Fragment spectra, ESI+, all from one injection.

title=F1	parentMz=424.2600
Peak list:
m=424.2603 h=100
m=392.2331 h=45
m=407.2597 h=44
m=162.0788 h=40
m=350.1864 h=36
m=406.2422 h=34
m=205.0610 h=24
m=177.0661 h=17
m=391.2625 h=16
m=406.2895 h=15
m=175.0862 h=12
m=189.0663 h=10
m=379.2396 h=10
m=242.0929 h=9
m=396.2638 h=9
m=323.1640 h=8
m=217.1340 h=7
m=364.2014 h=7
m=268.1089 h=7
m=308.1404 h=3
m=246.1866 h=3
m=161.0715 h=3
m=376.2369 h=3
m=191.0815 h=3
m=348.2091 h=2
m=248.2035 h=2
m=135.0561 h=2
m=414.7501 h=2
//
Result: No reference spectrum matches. Formula: undetermined. Precursor loses CH4O to 392.2331, CH3NO to 379.2396. Low-mass fragments fit 162.0788 C7H8N5+, 161.0715 C9H9N2O+. Retention 72.2 min.

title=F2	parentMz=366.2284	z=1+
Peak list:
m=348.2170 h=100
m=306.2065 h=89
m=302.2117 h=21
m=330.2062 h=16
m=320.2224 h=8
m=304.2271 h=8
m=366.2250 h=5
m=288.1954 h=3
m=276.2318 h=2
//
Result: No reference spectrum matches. Formula: undetermined. Precursor loses C2H4O2 to 306.2065, CH2O2 + H2O to 302.2117. Retention 76.1 min.

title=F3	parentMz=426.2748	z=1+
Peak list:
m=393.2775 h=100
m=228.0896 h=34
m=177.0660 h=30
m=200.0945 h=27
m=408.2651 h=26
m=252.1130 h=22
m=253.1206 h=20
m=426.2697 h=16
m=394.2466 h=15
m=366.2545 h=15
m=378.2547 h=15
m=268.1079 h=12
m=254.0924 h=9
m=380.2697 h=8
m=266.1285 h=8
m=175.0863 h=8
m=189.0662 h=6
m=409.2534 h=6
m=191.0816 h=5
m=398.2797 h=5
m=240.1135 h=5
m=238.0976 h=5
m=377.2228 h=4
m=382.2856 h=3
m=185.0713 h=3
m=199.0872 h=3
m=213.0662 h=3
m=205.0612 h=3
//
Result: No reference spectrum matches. Formula: undetermined. Precursor loses H2O to 408.2651, C2H4O2 to 366.2545. Retention 74.1 min.

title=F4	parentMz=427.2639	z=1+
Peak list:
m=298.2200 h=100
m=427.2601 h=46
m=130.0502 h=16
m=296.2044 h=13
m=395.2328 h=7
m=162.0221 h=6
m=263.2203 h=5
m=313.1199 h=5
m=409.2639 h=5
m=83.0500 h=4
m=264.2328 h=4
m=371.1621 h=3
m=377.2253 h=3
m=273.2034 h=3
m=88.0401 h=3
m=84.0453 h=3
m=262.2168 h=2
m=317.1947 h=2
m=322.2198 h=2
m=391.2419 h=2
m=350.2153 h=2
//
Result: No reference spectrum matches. Formula: undetermined. Precursor loses C5H7NO3 to 298.2200. Low-mass fragments fit 130.0502 C5H8NO3+. Retention 76.4 min.

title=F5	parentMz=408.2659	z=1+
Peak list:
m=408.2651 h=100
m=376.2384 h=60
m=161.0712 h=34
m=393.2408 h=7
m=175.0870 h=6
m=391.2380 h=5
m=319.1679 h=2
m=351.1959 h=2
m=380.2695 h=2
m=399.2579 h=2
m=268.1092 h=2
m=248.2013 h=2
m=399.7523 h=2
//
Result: Ion formula probably C25H34N3O2+. A better scan would help confirm this. Retention 72.3 min.

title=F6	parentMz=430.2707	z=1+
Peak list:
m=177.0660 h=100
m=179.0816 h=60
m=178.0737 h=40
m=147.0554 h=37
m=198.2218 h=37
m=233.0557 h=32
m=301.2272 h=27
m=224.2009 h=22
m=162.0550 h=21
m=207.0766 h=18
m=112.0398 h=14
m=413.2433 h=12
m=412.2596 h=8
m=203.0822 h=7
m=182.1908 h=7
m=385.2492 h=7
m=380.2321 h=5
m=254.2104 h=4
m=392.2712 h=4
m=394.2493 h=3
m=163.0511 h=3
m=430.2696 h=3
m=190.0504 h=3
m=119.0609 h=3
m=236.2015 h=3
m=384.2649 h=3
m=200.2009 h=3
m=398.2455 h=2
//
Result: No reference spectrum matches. Formula: undetermined. Precursor loses C5H7NO3 to 301.2272. Low-mass fragments fit 112.0398 C5H6NO2+. Retention 73.6 min.

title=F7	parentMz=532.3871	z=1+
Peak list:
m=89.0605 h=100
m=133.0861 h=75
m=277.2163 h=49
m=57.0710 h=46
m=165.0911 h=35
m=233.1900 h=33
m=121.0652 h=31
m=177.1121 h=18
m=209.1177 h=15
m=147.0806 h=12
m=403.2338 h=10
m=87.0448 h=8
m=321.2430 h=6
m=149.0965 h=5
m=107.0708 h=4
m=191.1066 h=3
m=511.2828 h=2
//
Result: Likely CC(C)(C)CC(C)(C)c1ccc(OCCOCCOCCOCCOCCOCCOCCO)cc1 (C28H50O8, [M+NH4]+). Class: Benzene and substituted derivatives. Confidence 0.78. Retention 75.6 min.
Peaks: 57.0710 C4H9+; 87.0448 C4H7O2+; 107.0708 C4H11O3+; 121.0652 C8H9O+; 147.0806 C10H11O+; 149.0965 C10H13O+; 165.0911 C10H13O2+; 209.1177 C12H17O3+; 403.2338 C20H35O8+
Candidates for C28H50O8 [M+NH4]+, with the chance of each: CC(C)(C)CC(C)(C)c1ccc(OCCOCCOCCOCCOCCOCCOCCO)cc1, p=0.78; not listed, p=0.22

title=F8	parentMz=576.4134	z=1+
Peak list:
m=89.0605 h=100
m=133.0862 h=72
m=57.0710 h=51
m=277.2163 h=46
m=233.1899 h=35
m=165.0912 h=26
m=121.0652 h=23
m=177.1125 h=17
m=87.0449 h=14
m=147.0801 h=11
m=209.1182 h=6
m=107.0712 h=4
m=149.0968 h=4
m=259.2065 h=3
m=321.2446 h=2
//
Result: Tentatively Anapoe-X-114, CC(C)(C)CC(C)(C)c1ccc(OCCOCCOCCOCCOCCOCCOCCOCCO)cc1 (C30H54O9, [M+NH4]+). Confidence 0.53. Retention 75.6 min.
Peaks: 57.0710 C4H9+; 87.0449 C4H7O2+; 89.0605 C4H9O2+; 107.0712 C4H11O3+; 121.0652 C8H9O+; 133.0862 C6H13O3+; 165.0912 C10H13O2+; 177.1125 C8H17O4+; 209.1182 C12H17O3+
Candidates for C30H54O9 [M+NH4]+, with the chance of each: Anapoe-X-114, CC(C)(C)CC(C)(C)c1ccc(OCCOCCOCCOCCOCCOCCOCCOCCO)cc1, p=0.53; CCCCCCCCc1ccc(OCCOCCOCCOCCOCCOCCOCCOCCO)cc1, p=0.11; not listed, p=0.36

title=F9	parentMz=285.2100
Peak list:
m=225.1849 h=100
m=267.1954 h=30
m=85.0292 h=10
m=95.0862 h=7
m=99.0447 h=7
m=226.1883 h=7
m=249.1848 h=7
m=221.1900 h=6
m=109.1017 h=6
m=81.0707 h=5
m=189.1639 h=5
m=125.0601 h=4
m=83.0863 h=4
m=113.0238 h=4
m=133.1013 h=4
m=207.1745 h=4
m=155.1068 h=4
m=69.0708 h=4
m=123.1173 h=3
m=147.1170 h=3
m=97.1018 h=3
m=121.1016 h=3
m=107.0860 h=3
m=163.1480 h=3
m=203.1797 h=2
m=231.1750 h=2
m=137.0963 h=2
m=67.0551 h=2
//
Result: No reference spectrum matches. Formula: undetermined. Low-mass fragments fit 109.1017 C8H13+, 95.0862 C7H11+, 85.0292 C4H5O2+. Retention 74.9 min.

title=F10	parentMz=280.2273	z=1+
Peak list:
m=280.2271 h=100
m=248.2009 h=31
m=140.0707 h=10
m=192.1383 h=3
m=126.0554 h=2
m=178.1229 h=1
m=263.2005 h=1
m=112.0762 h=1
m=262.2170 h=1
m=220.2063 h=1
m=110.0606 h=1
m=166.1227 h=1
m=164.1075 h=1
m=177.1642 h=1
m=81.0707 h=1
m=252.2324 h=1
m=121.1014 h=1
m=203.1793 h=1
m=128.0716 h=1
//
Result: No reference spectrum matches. Formula: undetermined. Precursor loses CH4O to 248.2009. Low-mass fragments fit 126.0554 C6H8NO2+. Retention 73.7 min.

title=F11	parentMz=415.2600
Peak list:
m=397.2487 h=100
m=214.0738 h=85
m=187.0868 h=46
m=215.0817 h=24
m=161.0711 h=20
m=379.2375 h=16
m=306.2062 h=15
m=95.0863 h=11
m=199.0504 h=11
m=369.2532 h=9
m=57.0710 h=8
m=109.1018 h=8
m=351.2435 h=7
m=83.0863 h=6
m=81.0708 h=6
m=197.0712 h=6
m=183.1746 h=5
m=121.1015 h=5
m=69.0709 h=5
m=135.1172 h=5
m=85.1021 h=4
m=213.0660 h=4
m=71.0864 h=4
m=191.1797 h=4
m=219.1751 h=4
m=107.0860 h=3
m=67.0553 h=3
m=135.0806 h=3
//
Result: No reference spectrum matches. Formula: undetermined. Precursor loses H2O to 397.2487. Low-mass fragments fit 109.1018 C8H13+, 95.0863 C7H11+, 83.0863 C6H11+, 81.0708 C6H9+. Retention 76.6 min.

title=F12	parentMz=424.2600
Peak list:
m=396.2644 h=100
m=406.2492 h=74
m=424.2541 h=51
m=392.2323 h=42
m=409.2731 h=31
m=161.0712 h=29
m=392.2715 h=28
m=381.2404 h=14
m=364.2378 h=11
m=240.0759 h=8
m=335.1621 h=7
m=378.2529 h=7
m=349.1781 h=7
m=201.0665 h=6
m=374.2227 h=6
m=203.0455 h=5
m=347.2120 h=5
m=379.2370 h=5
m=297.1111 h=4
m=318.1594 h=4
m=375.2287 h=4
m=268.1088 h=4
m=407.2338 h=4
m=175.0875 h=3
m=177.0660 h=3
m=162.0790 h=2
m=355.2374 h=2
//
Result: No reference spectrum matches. Formula: undetermined. Precursor loses H2O to 406.2492, CO to 396.2644. Retention 74.0 min.

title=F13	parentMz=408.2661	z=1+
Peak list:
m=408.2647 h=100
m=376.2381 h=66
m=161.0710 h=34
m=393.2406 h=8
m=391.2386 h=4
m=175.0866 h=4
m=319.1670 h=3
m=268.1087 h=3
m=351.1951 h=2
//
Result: Ion formula probably C25H34N3O2+. A better scan would help confirm this. Retention 71.6 min.

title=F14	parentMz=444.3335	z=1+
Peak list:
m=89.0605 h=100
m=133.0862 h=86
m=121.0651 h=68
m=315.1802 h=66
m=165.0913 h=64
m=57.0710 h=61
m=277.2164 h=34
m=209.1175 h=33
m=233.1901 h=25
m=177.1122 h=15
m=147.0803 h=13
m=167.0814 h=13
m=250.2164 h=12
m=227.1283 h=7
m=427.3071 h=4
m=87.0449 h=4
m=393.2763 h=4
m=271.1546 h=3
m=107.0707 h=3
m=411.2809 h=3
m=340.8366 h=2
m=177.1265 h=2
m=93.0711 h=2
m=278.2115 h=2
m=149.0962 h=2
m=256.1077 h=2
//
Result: Likely CC(C)(C)CC(C)(C)c1ccc(OCCOCCOCCOCCOCCO)cc1 (C24H42O6, [M+NH4]+). Confidence 0.76. Retention 75.5 min.
Peaks: 57.0710 C4H9+; 121.0651 C8H9O+; 147.0803 C10H11O+; 165.0913 C10H13O2+; 209.1175 C12H17O3+; 227.1283 C12H19O4+
Candidates for C24H42O6 [M+NH4]+, with the chance of each: CC(C)(C)CC(C)(C)c1ccc(OCCOCCOCCOCCOCCO)cc1, p=0.76; not listed, p=0.24

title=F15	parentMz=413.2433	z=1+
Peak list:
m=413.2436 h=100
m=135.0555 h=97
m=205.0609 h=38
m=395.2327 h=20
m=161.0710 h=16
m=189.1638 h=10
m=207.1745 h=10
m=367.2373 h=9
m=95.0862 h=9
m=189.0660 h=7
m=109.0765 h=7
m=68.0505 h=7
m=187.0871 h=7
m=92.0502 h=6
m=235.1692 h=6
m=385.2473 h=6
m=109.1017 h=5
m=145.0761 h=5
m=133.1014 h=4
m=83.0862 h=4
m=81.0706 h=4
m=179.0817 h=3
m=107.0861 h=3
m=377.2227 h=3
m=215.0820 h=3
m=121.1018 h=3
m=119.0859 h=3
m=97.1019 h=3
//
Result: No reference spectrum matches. Formula: undetermined. Precursor loses H2O to 395.2327. Low-mass fragments fit 109.1017 C8H13+, 109.0765 C6H9N2+, 95.0862 C7H11+, 92.0502 C6H6N+. Retention 73.7 min.

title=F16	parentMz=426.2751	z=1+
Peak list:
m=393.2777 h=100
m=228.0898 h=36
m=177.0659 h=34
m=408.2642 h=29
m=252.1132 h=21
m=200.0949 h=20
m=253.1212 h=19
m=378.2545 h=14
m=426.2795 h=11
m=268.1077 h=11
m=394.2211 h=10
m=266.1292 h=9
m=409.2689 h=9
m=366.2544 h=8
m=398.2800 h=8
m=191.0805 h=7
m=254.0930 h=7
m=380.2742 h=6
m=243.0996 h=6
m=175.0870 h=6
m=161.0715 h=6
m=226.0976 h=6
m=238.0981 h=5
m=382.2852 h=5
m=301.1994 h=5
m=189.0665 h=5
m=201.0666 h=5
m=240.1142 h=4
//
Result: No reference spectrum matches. Formula: undetermined. Precursor loses H2O to 408.2642. Low-mass fragments fit 161.0715 C9H9N2O+. Retention 75.0 min.

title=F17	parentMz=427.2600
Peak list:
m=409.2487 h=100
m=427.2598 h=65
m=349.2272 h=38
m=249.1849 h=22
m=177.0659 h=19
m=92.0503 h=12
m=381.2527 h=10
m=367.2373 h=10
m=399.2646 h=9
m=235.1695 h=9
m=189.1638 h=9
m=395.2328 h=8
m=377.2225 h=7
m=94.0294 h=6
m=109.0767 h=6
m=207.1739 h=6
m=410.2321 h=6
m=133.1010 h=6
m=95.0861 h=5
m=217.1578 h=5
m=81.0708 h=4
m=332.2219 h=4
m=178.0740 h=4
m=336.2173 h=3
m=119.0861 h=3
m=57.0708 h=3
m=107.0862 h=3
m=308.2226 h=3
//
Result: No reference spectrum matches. Formula: undetermined. Precursor loses H2O to 409.2487. Low-mass fragments fit 109.0767 C6H9N2+, 94.0294 C5H4NO+, 92.0503 C6H6N+. Retention 76.8 min.

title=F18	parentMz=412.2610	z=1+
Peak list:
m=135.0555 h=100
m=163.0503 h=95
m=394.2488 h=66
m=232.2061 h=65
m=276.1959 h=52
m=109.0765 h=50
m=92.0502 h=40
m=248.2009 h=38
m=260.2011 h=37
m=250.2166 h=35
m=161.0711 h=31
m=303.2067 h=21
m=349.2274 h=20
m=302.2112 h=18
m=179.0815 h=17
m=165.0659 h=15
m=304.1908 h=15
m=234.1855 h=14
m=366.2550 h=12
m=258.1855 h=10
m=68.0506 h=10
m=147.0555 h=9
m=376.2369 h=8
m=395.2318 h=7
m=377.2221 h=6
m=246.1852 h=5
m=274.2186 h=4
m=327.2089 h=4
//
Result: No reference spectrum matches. Formula: undetermined. Precursor loses CH2O2 to 366.2550. Low-mass fragments fit 109.0765 C6H9N2+, 92.0502 C6H6N+. Retention 73.3 min.

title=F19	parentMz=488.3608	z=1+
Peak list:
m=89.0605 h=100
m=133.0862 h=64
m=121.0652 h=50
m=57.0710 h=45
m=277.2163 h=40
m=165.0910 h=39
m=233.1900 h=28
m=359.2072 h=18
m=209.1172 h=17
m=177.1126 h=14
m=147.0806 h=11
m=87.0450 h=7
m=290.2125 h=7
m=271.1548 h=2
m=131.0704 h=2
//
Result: Likely CC(C)(C)CC(C)(C)c1ccc(OCCOCCOCCOCCOCCOCCO)cc1 (C26H46O7, [M+NH4]+). Class: Benzene and substituted derivatives. Confidence 0.77. Retention 75.6 min.
Peaks: 57.0710 C4H9+; 87.0450 C4H7O2+; 121.0652 C8H9O+; 147.0806 C10H11O+; 165.0910 C10H13O2+
Candidates for C26H46O7 [M+NH4]+, with the chance of each: CC(C)(C)CC(C)(C)c1ccc(OCCOCCOCCOCCOCCOCCO)cc1, p=0.77; not listed, p=0.23

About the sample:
Sample origin: Streptomyces coelicolor
Mass spectrometer: Diones UltiMate 3000
Preparation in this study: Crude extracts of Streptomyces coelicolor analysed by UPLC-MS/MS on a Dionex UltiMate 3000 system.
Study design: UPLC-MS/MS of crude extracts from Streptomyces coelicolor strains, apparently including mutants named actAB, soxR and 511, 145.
Data set: Streptomyces data August 2019
